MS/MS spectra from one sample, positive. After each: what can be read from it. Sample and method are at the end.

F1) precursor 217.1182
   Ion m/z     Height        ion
   70.0652         24 C4H8N+ loss of C5H9NO4
   72.0808        100 C4H10N+ loss of C5H7NO4
   85.0284         18 C4H5O2+ loss of C5H12N2O2
   99.0441         13 C5H7O2+ loss of C4H10N2O2
  112.0756         82 C6H10NO+ loss of C3H7NO3
  128.0706         11 C6H10NO2+ loss of C3H7NO2
  129.1021         12 C6H13N2O+ loss of C3H4O3
  130.0498         14 C5H8NO3+ from *CC(NC(C)=O)C(=O)O
  157.0970         17 C7H13N2O2+ loss of C2H4O2
  171.1128          9 C8H15N2O2+ loss of CH2O2
  175.1077         19 C7H15N2O3+ loss of C2H2O
  182.0811         32 C9H12NO3+ loss of H2O + NH3
  199.1086         10 C9H15N2O3+ loss of H2O
  200.0916         30 C9H14NO4+ loss of NH3
[M+H]+ of C9H16N2O4, probably 2,5-Bis(acetylamino)pentanoic acid, CC(=O)NCCCC(NC(C)=O)C(=O)O. RT = 26 s.
Candidates for C9H16N2O4 [M+H]+, with the chance of each: 2,5-Bis(acetylamino)pentanoic acid, CC(=O)NCCCC(NC(C)=O)C(=O)O (0.78) | not listed (0.22)

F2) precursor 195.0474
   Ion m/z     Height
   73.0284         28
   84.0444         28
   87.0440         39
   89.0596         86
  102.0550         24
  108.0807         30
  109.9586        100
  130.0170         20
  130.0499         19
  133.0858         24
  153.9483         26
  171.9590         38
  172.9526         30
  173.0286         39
Low-mass fragments fit 130.0499 C5H8NO3+, 102.0550 C4H8NO2+. RT = 20 s

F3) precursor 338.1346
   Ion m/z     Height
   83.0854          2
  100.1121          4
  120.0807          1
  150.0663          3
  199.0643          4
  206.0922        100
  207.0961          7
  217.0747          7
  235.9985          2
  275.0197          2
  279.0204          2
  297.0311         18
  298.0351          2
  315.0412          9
Mass differences fit C5H8O4 to 206.0922. Tentative formulas, best first: C15H20N3O6+, score 0.12. RT = 44 s

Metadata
Source given for the study: built environment
MS platform: Q Exactive
Setting: research building
Material: linoleum surface swab
Extract: 50% ethanol
Method: C18 positive ESI Q Exactive Plus
Surface location: floor_office
Dataset: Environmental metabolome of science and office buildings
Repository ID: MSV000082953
